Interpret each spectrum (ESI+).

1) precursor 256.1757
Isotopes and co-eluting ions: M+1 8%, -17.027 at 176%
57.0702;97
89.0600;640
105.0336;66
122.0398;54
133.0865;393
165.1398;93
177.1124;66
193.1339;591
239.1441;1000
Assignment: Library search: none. No formula scored well. Eluted at 1275 s. Energy setting: 40.

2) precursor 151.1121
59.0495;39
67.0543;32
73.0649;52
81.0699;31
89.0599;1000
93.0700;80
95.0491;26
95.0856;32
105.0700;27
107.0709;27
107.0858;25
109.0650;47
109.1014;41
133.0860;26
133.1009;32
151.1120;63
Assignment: The ion is C10H15O+. Much of the strong signal is not assigned to this ion. The spectrum may be mixed. Eluted at 1275 s. Energy setting: 40.

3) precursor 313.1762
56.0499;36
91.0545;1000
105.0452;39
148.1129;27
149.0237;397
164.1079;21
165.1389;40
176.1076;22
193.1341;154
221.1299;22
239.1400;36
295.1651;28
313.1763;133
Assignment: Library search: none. Tentative formulas, best first: C15H25N2O5+ (95% of fragment height). Top candidate: [M+H]+ of C15H24N2O5. Assuming C15H25N2O5+: assigned ions: 193.1341 C11H17N2O+, 165.1389 C10H17N2+, 149.0237 C8H5O3+, 91.0545 C7H7+. The spectrum may be mixed. Eluted at 1276 s. Energy setting: 40.

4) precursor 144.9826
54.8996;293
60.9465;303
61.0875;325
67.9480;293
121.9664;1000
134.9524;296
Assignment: Likely inorganic or metal-containing ion. Eluted at 1277 s. Energy setting: 40.

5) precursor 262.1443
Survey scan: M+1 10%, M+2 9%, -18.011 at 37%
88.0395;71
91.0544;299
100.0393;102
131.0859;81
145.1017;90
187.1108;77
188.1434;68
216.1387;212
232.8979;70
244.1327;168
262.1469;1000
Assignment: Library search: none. No formula scored well. Mass differences fit H2O to 244.1327, CH2O2 to 216.1387, C2H2O3 to 188.1434. Fragments with one fitting formula: 145.1017 C11H13+, 131.0859 C10H11+, 100.0393 C4H6NO2+, 91.0544 C7H7+, 88.0395 C3H6NO2+. Commonly read as 91.0544 (benzyl or tropylium), though other structures fit. Eluted at 1277 s. Energy setting: 40.

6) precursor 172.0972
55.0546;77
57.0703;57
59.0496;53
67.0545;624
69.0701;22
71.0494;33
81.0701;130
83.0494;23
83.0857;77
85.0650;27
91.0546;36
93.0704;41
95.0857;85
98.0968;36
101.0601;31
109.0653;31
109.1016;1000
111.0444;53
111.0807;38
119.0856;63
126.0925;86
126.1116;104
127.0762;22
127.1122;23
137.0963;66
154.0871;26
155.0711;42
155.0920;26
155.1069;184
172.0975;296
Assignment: The ion is C8H14NO3+. The spectrum may be mixed. Eluted at 1277 s. Energy setting: 40.

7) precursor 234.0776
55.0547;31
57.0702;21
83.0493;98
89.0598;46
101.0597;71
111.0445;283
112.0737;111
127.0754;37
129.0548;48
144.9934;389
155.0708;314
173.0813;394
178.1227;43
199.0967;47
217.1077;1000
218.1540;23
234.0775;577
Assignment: Ion formula probably C7H17NNaO4S+. The spectrum may be mixed. Eluted at 1278 s. Energy setting: 40.

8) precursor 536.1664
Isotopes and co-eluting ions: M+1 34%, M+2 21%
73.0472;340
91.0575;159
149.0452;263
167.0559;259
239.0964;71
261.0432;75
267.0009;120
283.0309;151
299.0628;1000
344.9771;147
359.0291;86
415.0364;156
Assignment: Likely siloxane background ion. Eluted at 1278 s. Energy setting: 40.

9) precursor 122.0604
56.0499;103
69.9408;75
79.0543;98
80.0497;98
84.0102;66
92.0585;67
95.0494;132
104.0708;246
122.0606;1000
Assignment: C7H8NO+; most likely C7H7NO as [M+H]+. No structure assigned. The spectrum may be mixed. Eluted at 1278 s. Energy setting: 40.

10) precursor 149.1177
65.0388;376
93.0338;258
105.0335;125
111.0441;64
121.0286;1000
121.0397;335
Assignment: Ion formula probably C7H17O3+. The spectrum may be mixed. Eluted at 1279 s. Energy setting: 40.

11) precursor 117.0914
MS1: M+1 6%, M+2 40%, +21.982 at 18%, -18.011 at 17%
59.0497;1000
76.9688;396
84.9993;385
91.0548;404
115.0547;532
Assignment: The ion is C6H13O2+. May be an in-source fragment. Eluted at 1279 s. Energy setting: 40.

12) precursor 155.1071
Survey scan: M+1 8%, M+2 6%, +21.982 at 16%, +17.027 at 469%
55.0546;321 = C4H7+
56.0500;51
57.0341;56 = C3H5O+
57.0704;61 = C4H9+
58.0656;59
59.0495;68 = C3H7O+
67.0546;1000 = C5H7+
69.0336;66 = C4H5O+
69.0700;84 = C5H9+
71.0495;80 = C4H7O+
71.0857;46 = C5H11+
79.0546;70 = C6H7+
81.0701;304 = C6H9+
83.0495;337 = C5H7O+
83.0857;81 = C6H11+
85.0287;51 = C4H5O2+
85.0651;107 = C5H9O+
85.0762;55
93.0702;96 = C7H9+
95.0495;68 = C6H7O+
95.0859;339 = C7H11+
97.0652;46 = C6H9O+
98.9844;142
99.0443;175 = C5H7O2+
107.0859;44 = C8H11+
109.0655;96 = C7H9O+
109.1016;682 = C8H13+
111.0447;253 = C6H7O2+
111.0807;72 = C7H11O+
113.0601;224 = C6H9O2+
114.0918;563
127.0758;154 = C7H11O2+
137.0608;47
137.0966;166 = C9H13O+
155.1071;271 = precursor
Assignment: C9H15O2+; most likely C9H14O2 as [M+H]+. No structure assigned. Eluted at 1279 s. Energy setting: 40.

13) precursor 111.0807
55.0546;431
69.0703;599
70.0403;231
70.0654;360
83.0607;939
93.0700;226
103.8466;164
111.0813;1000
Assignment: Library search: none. No formula scored well. Mass differences fit C2H2O to 69.0703. Fragments with one fitting formula: 93.0700 C7H9+, 83.0607 C4H7N2+, 70.0654 C4H8N+, 70.0403 C2H4N3+, 69.0703 C5H9+, 55.0546 C4H7+. Commonly read as 70.0654 (proline immonium), though other structures fit. The spectrum may be mixed. Eluted at 1279 s. Energy setting: 40.

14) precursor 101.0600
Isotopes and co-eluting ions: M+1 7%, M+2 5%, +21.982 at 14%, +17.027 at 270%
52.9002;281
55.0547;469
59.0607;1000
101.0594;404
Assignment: C5H9O2+; most likely C5H8O2 as [M+H]+. No structure assigned. Eluted at 1280 s. Energy setting: 40.

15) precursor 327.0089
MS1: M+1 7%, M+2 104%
57.0703;56 = C4H9+
89.0600;82
95.0498;30
98.9845;1000
133.0862;44
152.0629;36
153.0706;33
172.0756;22
174.9927;179
177.1129;25
186.2226;62
209.9320;22
233.0366;32
238.1587;29
251.0009;55
251.0468;24
257.1671;20
309.1608;40
Assignment: Ion formula probably C9H19Cl3O4P+. Class: Organic phosphoric acids and derivatives. Eluted at 1280 s. Energy setting: 40.
Chance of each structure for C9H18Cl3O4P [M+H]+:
  Tris(1-chloro-2-propyl)phosphate, CC(CCl)OP(=O)(OC(C)CCl)OC(C)CCl 30%
  Tris(2-chloropropyl) phosphate, CC(Cl)COP(=O)(OCC(C)Cl)OCC(C)Cl 4%
  none of these 66%

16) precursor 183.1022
67.0548;136 = C5H7+
69.0703;142 = C5H9+
71.0495;186 = C4H7O+
81.0701;136 = C6H9+
93.0708;102 = C7H9+
95.0860;281 = C7H11+
97.0287;319 = C5H5O2+
97.0652;130 = C6H9O+
98.9844;1000
99.0445;296 = C5H7O2+
105.0340;431 = C7H5O+
109.1015;210 = C8H13+
113.0968;242 = C7H13O+
119.0864;173 = C9H11+
123.0808;326 = C8H11O+
125.0603;94 = C7H9O2+
127.0155;386
127.0766;81 = C7H11O2+
137.0968;198 = C9H13O+
155.1075;265 = C9H15O2+
165.0917;135 = C10H13O2+
165.1290;79
183.1026;395 = precursor
Assignment: The ion is C10H15O3+. The spectrum may be mixed. Eluted at 1280 s. Energy setting: 40.

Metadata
Acquired on: Thermo Q Exactive HF-X Orbitrap
Method: positive ion data-dependent MS/MS
Run type: pooled QC
Sample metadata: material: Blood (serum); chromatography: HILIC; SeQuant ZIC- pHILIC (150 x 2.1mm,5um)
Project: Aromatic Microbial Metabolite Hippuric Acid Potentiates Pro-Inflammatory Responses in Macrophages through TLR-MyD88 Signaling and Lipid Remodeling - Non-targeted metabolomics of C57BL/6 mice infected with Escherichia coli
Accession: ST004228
